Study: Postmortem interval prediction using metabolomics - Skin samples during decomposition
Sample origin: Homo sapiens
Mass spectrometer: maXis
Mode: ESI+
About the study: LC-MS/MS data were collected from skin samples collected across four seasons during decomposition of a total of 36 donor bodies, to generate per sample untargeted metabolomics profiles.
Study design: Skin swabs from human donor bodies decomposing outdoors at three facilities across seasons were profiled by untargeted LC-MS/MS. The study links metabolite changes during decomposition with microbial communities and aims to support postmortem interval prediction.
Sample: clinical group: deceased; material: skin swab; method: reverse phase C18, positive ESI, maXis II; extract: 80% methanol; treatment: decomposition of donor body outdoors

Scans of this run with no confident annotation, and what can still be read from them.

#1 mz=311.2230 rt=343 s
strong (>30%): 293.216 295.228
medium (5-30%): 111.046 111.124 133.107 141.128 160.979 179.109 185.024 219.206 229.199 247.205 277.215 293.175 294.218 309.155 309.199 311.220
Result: The ion is C18H31O4+. This scan alone may not settle the call.

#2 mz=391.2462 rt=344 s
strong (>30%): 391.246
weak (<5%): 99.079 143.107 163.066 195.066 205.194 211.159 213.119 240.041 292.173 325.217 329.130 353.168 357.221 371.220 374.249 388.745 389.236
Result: Tentative composition C21H36NaO5+. Another ion of the same compound would help confirm this.

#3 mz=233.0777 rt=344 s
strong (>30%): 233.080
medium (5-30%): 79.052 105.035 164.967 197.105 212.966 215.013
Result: Tentative composition C11H14NaO4+. Another ion of the same compound would help confirm this.

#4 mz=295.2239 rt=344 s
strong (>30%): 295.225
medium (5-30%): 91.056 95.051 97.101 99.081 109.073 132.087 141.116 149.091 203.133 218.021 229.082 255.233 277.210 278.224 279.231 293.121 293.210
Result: Tentative composition C18H31O3+. This scan alone may not settle the call.

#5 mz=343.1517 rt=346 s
strong (>30%): 163.075 [C10H11O2+]
medium (5-30%): 83.076 97.107 99.047 105.012 133.101 [C10H13+] 150.064 163.015 163.033 164.080 165.088 169.157 189.072 203.180 229.043 260.198 263.174 296.230
Result: [M+H]+ of C20H22O5; a weak lead is Di(propylene glycol) dibenzoate, CC(COCC(C)OC(=O)c1ccccc1)OC(=O)c1ccccc1 or something close to it. Confidence 0.57.
Candidates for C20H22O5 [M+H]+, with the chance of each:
  Di(propylene glycol) dibenzoate, CC(COCC(C)OC(=O)c1ccccc1)OC(=O)c1ccccc1: 43%
  none of these: 57%

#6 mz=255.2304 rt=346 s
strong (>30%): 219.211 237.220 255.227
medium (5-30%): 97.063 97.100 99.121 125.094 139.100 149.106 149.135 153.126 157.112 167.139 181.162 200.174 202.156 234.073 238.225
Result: The ion is C16H31O2+.

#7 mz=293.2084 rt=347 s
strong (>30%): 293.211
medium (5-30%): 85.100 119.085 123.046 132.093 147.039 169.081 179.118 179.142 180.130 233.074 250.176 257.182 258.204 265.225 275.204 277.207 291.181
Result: Tentative composition C18H29O3+. This scan alone may not settle the call.

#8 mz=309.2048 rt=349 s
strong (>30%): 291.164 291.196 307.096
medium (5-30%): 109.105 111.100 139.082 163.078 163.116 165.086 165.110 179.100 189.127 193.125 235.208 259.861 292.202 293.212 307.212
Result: Tentative composition C18H29O4+. This scan alone may not settle the call.

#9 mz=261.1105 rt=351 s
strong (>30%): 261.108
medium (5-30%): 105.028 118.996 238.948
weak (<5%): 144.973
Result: Tentative composition C13H18NaO4+. Another ion of the same compound would help confirm this.

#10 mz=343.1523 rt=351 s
strong (>30%): 105.032 [C7H5O+] 163.074 [C10H11O2+]
medium (5-30%): 106.038 111.110 135.124 164.073 251.299 256.228 275.209 278.305 293.215 307.256 326.018 329.112
weak (<5%): 101.068 155.133 227.070 [C14H11O3+] 324.257
Result: [M+H]+ of C20H22O5; best candidate, uncertain: Di(propylene glycol) dibenzoate, CC(COCC(C)OC(=O)c1ccccc1)OC(=O)c1ccccc1. This scan alone may not settle the call. Confidence 0.50.
Candidates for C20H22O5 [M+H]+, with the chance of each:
  Di(propylene glycol) dibenzoate, CC(COCC(C)OC(=O)c1ccccc1)OC(=O)c1ccccc1: 50%
  2-(2-benzoyloxypropoxy)propyl benzoate, CC(COC(=O)c1ccccc1)OCC(C)OC(=O)c1ccccc1: 7%
  3-(3-benzoyloxypropoxy)propyl benzoate, O=C(OCCCOCCCOC(=O)c1ccccc1)c1ccccc1: 6%
  none of these: 37%

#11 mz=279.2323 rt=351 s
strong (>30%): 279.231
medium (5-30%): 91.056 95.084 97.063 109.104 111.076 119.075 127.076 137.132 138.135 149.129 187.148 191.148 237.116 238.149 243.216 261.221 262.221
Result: Tentative composition C18H31O2+.

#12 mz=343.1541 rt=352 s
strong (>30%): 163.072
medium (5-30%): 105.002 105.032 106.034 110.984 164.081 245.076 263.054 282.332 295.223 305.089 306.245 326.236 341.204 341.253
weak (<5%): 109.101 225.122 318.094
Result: The ion is C20H23O5+. Some main peaks are unassigned, so the spectrum may be mixed.

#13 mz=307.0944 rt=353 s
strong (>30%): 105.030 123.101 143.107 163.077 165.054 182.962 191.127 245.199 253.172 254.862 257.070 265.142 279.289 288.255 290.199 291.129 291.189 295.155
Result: Tentative composition C17H16NaO4+. This scan alone may not settle the call.

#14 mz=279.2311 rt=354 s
strong (>30%): 279.230 [C18H31O2+ precursor]
medium (5-30%): 81.071 [C6H9+] 95.087 [C7H11+] 109.099 123.118 [C9H15+] 137.132 [C10H17+] 191.147 195.138 [C12H19O2+] 243.207
weak (<5%): 110.104 121.099 131.084 133.106 151.151 173.134 209.156 [C13H21O2+] 223.168 [C14H23O2+] 261.221 [C18H29O+]
Result: The ion is C18H31O2+. Class: Fatty Acyls. Confidence 1.00.

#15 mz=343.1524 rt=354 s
strong (>30%): 163.074 [C10H11O2+]
medium (5-30%): 105.007 105.035 [C7H5O+] 156.997 163.040 [C9H7O3+] 164.076 169.066 [C12H9O+] 177.045 185.121 235.206 263.181 299.233 325.212 326.250 341.106 341.274
weak (<5%): 165.123 179.067
Result: [M+H]+ of C20H22O5; best candidate, uncertain: Di(propylene glycol) dibenzoate, CC(COCC(C)OC(=O)c1ccccc1)OC(=O)c1ccccc1. This scan alone may not settle the call. Confidence 0.56.
Candidates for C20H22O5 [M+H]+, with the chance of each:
  Di(propylene glycol) dibenzoate, CC(COCC(C)OC(=O)c1ccccc1)OC(=O)c1ccccc1: 56%
  2-(2-benzoyloxypropoxy)propyl benzoate, CC(COC(=O)c1ccccc1)OCC(C)OC(=O)c1ccccc1: 3%
  none of these: 41%

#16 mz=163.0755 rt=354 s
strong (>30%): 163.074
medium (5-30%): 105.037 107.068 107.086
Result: Tentative composition C10H11O2+. May be an in-source fragment.

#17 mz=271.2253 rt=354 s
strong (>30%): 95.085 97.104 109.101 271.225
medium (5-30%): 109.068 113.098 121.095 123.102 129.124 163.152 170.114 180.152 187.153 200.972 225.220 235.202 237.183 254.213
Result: Tentative composition C16H31O3+.

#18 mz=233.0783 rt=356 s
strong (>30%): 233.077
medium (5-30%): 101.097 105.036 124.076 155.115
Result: The ion is C11H14NaO4+. Another ion of the same compound would help confirm this.

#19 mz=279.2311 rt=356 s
strong (>30%): 95.086 [C7H11+] 279.230 [C18H31O2+ precursor]
medium (5-30%): 81.070 [C6H9+] 109.101 [C8H13+] 123.119 [C9H15+] 137.132 [C10H17+] 173.132 209.151 223.170 [C14H23O2+] 261.222 [C18H29O+]
weak (<5%): 95.064 96.088 107.082 121.104 151.146 177.125 195.142 243.207
Result: The ion is C18H31O2+. Confidence 0.99.

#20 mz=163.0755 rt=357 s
strong (>30%): 105.034 [C7H5O+] 163.076 [C10H11O2+ precursor]
weak (<5%): 91.046 104.989 106.035
Result: Tentative composition C10H11O2+. May be an in-source fragment. Confidence 0.88.

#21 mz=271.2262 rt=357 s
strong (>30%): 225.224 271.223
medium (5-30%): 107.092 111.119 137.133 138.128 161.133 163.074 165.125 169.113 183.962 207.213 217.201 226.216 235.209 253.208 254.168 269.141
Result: Mass differences fit CH2O2 to 225.224, CH2O2 + H2O to 207.213. By mass alone: 137.133 C10H17+. No formula scored well. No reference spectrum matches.

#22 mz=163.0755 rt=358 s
strong (>30%): 105.033 [C7H5O+] 163.076 [C10H11O2+ precursor]
weak (<5%): 96.105
Result: Likely formula C10H10O2 ([M+H]+, ion C10H11O2+). This scan alone may not settle the call. Confidence 0.76.
Candidates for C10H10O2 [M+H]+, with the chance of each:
  Allyl benzoate, C=CCOC(=O)c1ccccc1: 20%
  Benzoylacetone, CC(=O)CC(=O)c1ccccc1: 8%
  1-hexa-1,3,5-triynoxybutan-2-ol, C#CC#CC#COCC(O)CC: 8%
  none of these: 64%

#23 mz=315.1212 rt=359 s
strong (>30%): 149.060 [C9H9O2+]
medium (5-30%): 105.033 [C7H5O+] 150.065
weak (<5%): 135.113 148.982 149.009 151.070 155.147 169.149 201.020 244.024 258.112 277.217 279.220 281.156 295.204 296.223 298.306
Result: [M+H]+ of C18H18O5; best candidate, uncertain: Diethylene glycol dibenzoate, O=C(OCCOCCOC(=O)c1ccccc1)c1ccccc1. This scan alone may not settle the call. Confidence 0.59.
Candidates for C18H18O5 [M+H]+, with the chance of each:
  Diethylene glycol dibenzoate, O=C(OCCOCCOC(=O)c1ccccc1)c1ccccc1: 59%
  none of these: 41%

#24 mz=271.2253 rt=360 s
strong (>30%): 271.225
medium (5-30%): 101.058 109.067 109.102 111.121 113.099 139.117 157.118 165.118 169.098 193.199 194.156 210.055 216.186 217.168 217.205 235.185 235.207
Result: The ion is C16H31O3+. This scan alone may not settle the call.

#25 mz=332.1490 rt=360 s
strong (>30%): 149.061 [C9H9O2+]
medium (5-30%): 105.016 105.033 [C7H5O+] 127.080 271.216 293.147 315.116 328.651 330.307 330.345
weak (<5%): 148.997 150.066 187.142 233.061 249.033 279.237 291.049 292.211
Result: The ion is C18H22NO5+. This scan alone may not settle the call. Confidence 0.96.
Candidates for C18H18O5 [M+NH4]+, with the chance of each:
  Diethylene glycol dibenzoate, O=C(OCCOCCOC(=O)c1ccccc1)c1ccccc1: 30%
  none of these: 70%
